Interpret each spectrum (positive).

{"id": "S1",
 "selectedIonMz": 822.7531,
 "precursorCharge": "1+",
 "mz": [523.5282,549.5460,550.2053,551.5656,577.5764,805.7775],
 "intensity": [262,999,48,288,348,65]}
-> Composition C51H100NO6+; not identified further. Likely class: Glycerolipids. This scan alone may not settle the call. Estimated probability 0.91. Elutes at 4207 s.

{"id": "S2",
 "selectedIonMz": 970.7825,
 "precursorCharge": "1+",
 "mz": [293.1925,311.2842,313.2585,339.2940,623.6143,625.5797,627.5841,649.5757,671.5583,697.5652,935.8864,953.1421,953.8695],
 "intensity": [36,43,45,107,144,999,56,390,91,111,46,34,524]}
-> Tentative composition C63H104NO6+. This scan alone may not settle the call. Estimated probability 0.87. Elutes at 4130 s.
Peak formulas, by exact mass: m/z 623.6143 C44H79O+; m/z 625.5797 C42H75NO2+•; m/z 649.5757 C41H77O5+; m/z 671.5583 C43H75O5+; m/z 697.5652 C44H75NO5+•

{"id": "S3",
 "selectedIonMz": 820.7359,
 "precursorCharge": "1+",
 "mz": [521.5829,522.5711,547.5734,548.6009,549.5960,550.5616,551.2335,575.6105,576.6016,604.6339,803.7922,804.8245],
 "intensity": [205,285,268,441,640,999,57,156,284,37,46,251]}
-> Composition C51H98NO6+; not identified further. This scan alone may not settle the call. Elutes at 4146 s.

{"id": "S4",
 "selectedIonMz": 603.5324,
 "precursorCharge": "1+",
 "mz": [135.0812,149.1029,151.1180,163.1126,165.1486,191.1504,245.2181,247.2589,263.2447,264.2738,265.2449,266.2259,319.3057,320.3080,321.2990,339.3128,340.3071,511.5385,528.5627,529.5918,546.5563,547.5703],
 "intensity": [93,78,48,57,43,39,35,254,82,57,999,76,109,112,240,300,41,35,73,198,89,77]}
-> Composition C39H71O4+; not identified further. This scan alone may not settle the call. Some main peaks are unassigned, so the spectrum may be mixed. Elutes at 4210 s.

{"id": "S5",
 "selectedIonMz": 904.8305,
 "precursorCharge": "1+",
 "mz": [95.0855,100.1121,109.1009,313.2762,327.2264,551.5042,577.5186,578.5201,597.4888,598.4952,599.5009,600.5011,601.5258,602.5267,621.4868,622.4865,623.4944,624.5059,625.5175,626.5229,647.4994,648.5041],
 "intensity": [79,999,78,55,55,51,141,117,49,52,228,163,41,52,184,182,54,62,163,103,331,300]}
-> Composition C57H110NO6+; not identified further. Elutes at 4198 s.

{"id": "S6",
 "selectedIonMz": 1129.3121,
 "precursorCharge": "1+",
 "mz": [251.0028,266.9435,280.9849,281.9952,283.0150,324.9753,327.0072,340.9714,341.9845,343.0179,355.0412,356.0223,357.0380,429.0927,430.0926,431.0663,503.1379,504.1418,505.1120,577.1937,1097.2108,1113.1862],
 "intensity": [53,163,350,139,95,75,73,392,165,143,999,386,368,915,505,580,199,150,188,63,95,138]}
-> Likely siloxane background ion. This scan alone may not settle the call. Estimated probability 0.93. Elutes at 4106 s.

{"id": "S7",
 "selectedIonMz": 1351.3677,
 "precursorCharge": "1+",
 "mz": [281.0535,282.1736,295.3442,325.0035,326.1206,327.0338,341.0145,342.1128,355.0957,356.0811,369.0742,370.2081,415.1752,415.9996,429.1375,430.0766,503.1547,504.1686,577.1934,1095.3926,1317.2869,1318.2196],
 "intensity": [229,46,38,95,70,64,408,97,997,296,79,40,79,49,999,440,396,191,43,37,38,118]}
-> Likely siloxane background ion. This scan alone may not settle the call. Estimated probability 0.93. Elutes at 4207 s.

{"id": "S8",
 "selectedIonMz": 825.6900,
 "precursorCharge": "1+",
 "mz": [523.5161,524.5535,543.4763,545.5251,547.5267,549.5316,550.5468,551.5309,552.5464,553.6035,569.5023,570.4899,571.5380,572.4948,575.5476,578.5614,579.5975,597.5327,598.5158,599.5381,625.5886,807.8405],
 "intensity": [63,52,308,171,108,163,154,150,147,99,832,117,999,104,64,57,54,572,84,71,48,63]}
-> Composition C51H94NaO6+; not identified further. This scan alone may not settle the call. Elutes at 4156 s.

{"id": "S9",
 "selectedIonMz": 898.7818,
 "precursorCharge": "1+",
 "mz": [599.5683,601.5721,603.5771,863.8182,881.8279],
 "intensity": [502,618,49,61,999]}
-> Composition C57H104NO6+; not identified further. This scan alone may not settle the call. Elutes at 4174 s.

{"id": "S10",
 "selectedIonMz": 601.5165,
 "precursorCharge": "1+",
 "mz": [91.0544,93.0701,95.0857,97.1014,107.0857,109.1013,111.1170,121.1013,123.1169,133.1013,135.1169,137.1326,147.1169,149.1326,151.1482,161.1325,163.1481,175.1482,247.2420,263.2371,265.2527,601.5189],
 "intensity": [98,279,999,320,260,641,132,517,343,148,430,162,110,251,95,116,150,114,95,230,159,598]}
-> Ion C39H69O4+, likely [M+H-H2O]+ of C39H70O5; structure open. Estimated probability 0.85. Elutes at 4166 s.
Peak formulas, by exact mass: m/z 91.0544 C7H7+; m/z 93.0701 C7H9+; m/z 95.0857 C7H11+; m/z 97.1014 C7H13+; m/z 107.0857 C8H11+; m/z 109.1013 C8H13+; m/z 111.1170 C8H15+; m/z 121.1013 C9H13+; m/z 123.1169 C9H15+; m/z 133.1013 C10H13+; m/z 135.1169 C10H15+; m/z 137.1326 C10H17+; m/z 147.1169 C11H15+; m/z 149.1326 C11H17+; m/z 151.1482 C11H19+; m/z 161.1325 C12H17+; m/z 163.1481 C12H19+; m/z 175.1482 C13H19+; m/z 247.2420 C18H31+; m/z 263.2371 C18H31O+; m/z 265.2527 C18H33O+; m/z 601.5189 C39H69O4+ (precursor)

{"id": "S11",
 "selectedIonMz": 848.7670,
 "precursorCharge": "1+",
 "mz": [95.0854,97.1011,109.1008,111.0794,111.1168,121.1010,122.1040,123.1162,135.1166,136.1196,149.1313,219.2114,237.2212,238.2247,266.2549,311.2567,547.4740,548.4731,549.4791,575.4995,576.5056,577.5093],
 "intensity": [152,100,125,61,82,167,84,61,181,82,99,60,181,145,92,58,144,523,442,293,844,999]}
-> Composition C53H102NO6+; not identified further. Elutes at 4146 s.

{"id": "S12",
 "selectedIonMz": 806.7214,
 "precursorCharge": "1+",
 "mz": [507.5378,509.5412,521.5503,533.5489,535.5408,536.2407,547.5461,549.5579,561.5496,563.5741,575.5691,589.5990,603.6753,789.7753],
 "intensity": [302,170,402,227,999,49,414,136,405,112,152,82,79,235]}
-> Tentative composition C50H96NO6+. Elutes at 4121 s.

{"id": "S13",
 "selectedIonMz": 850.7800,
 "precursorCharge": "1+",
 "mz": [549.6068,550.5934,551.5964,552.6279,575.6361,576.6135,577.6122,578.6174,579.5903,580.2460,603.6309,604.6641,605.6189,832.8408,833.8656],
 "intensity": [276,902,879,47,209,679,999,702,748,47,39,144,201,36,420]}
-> Tentative composition C53H102NO6+. What was isolated is the M+2 isotope of that ion. Elutes at 4195 s.

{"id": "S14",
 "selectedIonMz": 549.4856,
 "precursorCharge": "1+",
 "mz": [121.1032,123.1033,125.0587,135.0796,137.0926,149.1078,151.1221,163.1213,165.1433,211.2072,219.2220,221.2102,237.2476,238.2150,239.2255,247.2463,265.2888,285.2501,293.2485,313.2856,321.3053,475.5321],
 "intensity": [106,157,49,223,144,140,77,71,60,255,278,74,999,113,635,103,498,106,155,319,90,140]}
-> Composition C35H65O4+; not identified further. This scan alone may not settle the call. Elutes at 4147 s.

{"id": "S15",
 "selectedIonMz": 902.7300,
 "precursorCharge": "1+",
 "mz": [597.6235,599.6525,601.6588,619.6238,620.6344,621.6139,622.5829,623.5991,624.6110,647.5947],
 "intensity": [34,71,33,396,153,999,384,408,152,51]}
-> Tentative composition C57H98NaO6+. What was isolated is the M+1 isotope of that ion. Elutes at 4138 s.

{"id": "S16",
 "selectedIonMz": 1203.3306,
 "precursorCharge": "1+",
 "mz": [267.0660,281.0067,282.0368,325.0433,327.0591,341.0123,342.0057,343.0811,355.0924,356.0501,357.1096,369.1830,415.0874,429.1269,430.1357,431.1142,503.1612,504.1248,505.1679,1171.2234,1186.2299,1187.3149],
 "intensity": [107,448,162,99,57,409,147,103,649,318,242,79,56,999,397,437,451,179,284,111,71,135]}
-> Likely siloxane background ion. This scan alone may not settle the call. Estimated probability 0.93. Elutes at 4144 s.

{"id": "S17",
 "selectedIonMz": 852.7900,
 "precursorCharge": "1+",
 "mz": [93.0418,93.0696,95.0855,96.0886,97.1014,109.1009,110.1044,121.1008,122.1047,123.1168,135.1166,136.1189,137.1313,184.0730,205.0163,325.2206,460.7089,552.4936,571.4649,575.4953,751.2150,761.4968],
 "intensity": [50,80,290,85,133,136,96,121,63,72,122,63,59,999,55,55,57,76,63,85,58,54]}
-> Fragments with one fitting formula: 135.1166 C10H15+, 123.1168 C9H15+, 121.1008 C9H13+, 109.1009 C8H13+, 97.1014 C7H13+, 95.0855 C7H11+, 93.0696 C7H9+. Elutes at 4196 s.

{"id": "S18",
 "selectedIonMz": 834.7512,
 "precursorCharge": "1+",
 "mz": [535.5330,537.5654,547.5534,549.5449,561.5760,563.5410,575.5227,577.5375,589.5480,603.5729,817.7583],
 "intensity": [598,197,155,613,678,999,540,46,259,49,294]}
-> Composition C52H100NO6+; not identified further. This scan alone may not settle the call. Elutes at 4175 s.

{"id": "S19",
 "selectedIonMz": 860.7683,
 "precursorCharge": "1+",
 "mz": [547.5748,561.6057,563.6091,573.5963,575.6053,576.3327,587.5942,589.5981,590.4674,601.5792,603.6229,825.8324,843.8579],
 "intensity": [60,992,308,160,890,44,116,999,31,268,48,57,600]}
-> Tentative composition C54H102NO6+. This scan alone may not settle the call. Elutes at 4180 s.

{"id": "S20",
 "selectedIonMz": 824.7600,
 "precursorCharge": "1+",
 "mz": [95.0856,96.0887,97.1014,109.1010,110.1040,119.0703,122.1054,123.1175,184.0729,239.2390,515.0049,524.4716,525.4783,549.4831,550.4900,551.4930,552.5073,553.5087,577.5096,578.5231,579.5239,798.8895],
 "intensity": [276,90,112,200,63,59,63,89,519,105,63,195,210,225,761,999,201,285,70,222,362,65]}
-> Fragments with one fitting formula: 123.1175 C9H15+, 119.0703 C5H11O3+, 109.1010 C8H13+, 97.1014 C7H13+, 95.0856 C7H11+. Elutes at 4221 s.

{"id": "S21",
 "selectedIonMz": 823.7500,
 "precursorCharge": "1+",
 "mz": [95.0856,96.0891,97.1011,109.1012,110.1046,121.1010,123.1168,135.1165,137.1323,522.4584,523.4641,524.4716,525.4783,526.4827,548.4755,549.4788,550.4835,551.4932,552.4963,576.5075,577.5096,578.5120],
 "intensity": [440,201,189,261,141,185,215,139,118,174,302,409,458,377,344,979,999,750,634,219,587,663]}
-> Fragments with one fitting formula: 137.1323 C10H17+, 135.1165 C10H15+, 123.1168 C9H15+, 121.1010 C9H13+, 109.1012 C8H13+, 97.1011 C7H13+, 95.0856 C7H11+. Elutes at 4160 s.

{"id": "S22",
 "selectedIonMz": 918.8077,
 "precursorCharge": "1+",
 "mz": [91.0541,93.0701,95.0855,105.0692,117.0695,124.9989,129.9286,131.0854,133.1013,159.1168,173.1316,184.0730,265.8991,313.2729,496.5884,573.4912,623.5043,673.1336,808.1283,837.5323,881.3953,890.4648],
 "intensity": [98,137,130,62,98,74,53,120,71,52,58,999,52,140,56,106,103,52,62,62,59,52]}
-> Fragments with one fitting formula: 173.1316 C13H17+, 159.1168 C12H15+, 133.1013 C10H13+, 131.0854 C10H11+, 117.0695 C9H9+, 105.0692 C8H9+, 95.0855 C7H11+, 93.0701 C7H9+, 91.0541 C7H7+. Elutes at 4107 s.

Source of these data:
Source: Mus musculus
Acquired on: LTQ Orbitrap Velos
Run details: method: lipidomics LC-MS/MS positive mode, LTQ Orbitrap Velos; time: 1 days; treatment: mock infection (PBS); material: lung
Data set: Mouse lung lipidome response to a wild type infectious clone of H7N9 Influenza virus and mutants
